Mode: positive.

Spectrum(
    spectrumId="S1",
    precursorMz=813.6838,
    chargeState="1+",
    msms={184.0637: (100, "C11H8N2O+•"), 628.6599: 5, 650.7123: 5, 651.7481: 11, 672.7656: 2, 752.7758: 4, 753.7174: 48, 754.7073: 16, 795.8022: 20, 796.6866: 5}
)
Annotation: Probably SM 42:2;O2, C47H93N2O6P, as [M+H]+. This scan alone may not settle the call. Retention time: 1435 s.

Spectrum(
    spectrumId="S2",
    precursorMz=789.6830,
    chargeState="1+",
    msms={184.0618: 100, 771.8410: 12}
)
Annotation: Tentatively the lipid SM 40:0;O2 (C45H93N2O6P, [M+H]+). This scan alone may not settle the call. Retention time: 1436 s.

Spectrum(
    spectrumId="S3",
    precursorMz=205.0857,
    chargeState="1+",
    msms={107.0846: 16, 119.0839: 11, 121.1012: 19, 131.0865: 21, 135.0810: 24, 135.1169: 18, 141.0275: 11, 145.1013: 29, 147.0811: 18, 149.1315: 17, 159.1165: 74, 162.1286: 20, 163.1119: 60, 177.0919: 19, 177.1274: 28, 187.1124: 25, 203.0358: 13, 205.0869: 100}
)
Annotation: Tentative composition C12H13O3+. This scan alone may not settle the call. Retention time: 1439 s.

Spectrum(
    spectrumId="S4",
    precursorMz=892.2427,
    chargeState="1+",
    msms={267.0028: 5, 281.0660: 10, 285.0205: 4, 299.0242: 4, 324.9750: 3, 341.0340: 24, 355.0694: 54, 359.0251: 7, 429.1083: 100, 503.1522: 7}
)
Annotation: Likely siloxane background ion. This scan alone may not settle the call. Retention time: 1440 s.

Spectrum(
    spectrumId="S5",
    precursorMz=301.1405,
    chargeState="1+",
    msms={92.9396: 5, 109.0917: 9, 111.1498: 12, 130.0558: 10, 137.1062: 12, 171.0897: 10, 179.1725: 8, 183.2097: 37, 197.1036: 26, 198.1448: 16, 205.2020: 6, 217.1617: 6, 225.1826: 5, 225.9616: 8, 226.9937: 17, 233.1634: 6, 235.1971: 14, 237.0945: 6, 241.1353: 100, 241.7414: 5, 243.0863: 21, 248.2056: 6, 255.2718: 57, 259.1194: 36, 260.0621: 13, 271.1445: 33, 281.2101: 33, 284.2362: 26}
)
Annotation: Tentative composition C16H22NaO4+. This scan alone may not settle the call. Much of the strong signal is not assigned to this ion. Retention time: 1441 s.

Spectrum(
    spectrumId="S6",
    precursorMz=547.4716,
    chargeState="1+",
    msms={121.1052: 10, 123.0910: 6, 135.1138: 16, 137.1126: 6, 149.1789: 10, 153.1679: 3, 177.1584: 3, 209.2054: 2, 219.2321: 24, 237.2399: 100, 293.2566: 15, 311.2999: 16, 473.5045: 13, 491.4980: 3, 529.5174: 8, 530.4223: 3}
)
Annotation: Tentative composition C35H63O4+. This scan alone may not settle the call. Much of the strong signal is not assigned to this ion. Retention time: 1444 s.

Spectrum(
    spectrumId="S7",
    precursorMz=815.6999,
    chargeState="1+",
    msms={184.0759: (100, "C12H10NO+"), 630.6829: 3, 691.7567: 4, 796.8019: 3, 797.8202: 15}
)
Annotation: C47H96N2O6P+; most likely C47H95N2O6P as [M+H]+. No structure assigned. Retention time: 1447 s.

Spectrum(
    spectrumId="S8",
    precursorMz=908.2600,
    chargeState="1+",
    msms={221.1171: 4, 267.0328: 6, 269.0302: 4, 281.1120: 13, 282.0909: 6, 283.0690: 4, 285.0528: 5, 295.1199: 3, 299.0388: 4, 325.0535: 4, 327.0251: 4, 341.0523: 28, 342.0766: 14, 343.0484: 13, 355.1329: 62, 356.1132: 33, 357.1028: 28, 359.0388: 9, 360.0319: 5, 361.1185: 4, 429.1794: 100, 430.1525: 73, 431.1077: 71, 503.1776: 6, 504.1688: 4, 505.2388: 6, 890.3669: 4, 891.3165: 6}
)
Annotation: Likely siloxane background ion. This scan alone may not settle the call. Retention time: 1453 s.

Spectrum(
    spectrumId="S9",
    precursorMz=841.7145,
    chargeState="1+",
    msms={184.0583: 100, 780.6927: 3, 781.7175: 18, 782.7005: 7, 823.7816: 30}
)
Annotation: Tentative composition C49H98N2O6P+. This scan alone may not settle the call. Much of the strong signal is not assigned to this ion. Retention time: 1460 s.

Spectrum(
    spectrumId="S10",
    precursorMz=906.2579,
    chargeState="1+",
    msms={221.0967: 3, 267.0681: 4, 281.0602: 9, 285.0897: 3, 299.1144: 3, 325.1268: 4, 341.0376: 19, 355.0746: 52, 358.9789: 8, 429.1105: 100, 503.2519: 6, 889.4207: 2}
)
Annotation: Likely siloxane background ion. This scan alone may not settle the call. Retention time: 1461 s.

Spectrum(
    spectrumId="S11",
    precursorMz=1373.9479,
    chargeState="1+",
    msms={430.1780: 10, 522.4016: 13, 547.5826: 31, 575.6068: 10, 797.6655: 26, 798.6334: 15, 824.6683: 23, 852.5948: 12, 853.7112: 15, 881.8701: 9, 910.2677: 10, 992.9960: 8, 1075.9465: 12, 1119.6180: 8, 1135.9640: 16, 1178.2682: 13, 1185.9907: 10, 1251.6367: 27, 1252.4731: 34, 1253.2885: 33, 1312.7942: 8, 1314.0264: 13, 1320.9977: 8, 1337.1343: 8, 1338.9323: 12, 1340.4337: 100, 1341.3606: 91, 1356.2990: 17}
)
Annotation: Tentative composition C75H139O17P2+. Another ion of the same compound would help confirm this. Retention time: 1470 s.

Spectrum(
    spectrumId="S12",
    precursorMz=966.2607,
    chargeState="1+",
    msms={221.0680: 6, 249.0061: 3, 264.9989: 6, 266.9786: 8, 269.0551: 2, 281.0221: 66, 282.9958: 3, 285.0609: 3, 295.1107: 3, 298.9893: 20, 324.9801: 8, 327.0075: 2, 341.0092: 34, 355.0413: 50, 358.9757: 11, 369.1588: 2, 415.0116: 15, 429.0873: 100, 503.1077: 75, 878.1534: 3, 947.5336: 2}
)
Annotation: Likely siloxane background ion. This scan alone may not settle the call. Retention time: 1472 s.

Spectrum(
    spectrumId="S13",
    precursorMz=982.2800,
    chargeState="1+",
    msms={221.0830: 8, 264.9979: 11, 267.0089: 17, 269.0326: 7, 281.0582: 94, 282.0804: 37, 283.0858: 36, 284.9529: 8, 299.0372: 27, 300.0449: 11, 301.0790: 9, 324.9727: 11, 326.9807: 7, 341.0385: 45, 342.0403: 21, 343.0611: (23, "C21H11O5+"), 355.1144: 52, 356.1273: (30, "C23H18NO3+"), 357.1092: 27, 359.0323: (13, "C9H13NO14+•"), 415.0554: 11, 429.0988: (100, "C28H15NO4+•"), 430.1277: (66, "C25H20NO6+"), 431.1139: (74, "C25H19O7+"), 503.1015: (63, "C30H17NO7+•"), 504.1558: (52, "C17H30NO16+"), 505.2103: (74, "C29H31NO7+•"), 965.2896: 13}
)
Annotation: Tentative composition C43H52NO25+. This scan alone may not settle the call. Retention time: 1483 s.

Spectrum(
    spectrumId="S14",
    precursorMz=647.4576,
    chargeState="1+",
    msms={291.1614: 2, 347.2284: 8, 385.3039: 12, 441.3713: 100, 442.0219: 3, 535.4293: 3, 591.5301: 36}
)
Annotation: Ion formula C42H64O3P+; adduct and structure open. This scan alone may not settle the call. Retention time: 1487 s.

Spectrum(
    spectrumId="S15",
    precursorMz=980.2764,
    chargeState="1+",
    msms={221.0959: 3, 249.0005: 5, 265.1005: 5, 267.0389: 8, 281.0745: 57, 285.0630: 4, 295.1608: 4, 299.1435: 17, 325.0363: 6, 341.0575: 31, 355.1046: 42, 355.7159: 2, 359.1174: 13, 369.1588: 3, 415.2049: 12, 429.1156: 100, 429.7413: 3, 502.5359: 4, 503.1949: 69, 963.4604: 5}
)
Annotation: Likely siloxane background ion. This scan alone may not settle the call. Retention time: 1492 s.

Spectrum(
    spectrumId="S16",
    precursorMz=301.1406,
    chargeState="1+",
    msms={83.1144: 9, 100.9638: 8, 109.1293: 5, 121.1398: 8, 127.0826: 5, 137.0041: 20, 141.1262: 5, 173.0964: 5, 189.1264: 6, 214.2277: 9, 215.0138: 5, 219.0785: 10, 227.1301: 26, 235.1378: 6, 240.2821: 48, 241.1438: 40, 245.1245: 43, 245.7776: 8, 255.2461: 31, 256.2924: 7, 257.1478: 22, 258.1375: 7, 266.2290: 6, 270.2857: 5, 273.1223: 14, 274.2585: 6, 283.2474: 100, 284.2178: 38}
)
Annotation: Tentative composition C16H22NaO4+. This scan alone may not settle the call. Much of the strong signal is not assigned to this ion. Retention time: 1497 s.

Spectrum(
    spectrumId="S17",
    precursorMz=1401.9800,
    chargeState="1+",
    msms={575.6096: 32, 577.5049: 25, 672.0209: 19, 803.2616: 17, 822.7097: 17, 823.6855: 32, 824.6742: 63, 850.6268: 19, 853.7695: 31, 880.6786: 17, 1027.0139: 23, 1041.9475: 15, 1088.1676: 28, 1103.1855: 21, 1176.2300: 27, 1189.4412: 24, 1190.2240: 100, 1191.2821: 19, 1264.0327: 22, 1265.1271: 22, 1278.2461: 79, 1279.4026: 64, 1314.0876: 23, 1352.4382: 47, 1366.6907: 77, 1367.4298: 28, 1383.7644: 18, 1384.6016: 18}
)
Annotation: Tentative composition C77H143O17P2+. Another ion of the same compound would help confirm this. Much of the strong signal is not assigned to this ion. Retention time: 1499 s.

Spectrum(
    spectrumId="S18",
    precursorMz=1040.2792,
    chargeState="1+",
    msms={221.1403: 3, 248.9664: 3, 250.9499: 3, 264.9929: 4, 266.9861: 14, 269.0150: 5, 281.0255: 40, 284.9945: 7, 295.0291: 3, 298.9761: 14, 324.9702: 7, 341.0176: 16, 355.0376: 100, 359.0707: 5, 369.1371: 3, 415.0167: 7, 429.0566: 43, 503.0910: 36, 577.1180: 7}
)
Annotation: Likely siloxane background ion. This scan alone may not settle the call. Retention time: 1501 s.

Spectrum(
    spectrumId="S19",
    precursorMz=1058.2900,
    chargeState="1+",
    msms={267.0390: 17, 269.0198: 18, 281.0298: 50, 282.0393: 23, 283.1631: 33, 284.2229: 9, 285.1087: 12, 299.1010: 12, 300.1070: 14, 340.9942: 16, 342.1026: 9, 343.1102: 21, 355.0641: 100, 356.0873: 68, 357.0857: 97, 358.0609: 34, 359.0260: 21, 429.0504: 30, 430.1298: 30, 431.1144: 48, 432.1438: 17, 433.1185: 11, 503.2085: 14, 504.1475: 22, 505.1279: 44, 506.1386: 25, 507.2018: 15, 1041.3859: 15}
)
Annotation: Likely siloxane background ion. This scan alone may not settle the call. Retention time: 1511 s.

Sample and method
Sample origin: Homo sapiens
Acquired on: LTQ Orbitrap Velos
Preparation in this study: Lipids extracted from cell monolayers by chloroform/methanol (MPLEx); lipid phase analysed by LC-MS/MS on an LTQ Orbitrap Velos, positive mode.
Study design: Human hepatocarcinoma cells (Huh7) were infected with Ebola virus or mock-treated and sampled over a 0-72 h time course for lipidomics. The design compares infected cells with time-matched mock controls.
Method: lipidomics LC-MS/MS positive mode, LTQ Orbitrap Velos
Material: hepatocarcinoma cell line cells
Treatment: mock infection (no virus)
Time: 24 h
Extract: chloroform/methanol lipid phase (MPLEx)
Study: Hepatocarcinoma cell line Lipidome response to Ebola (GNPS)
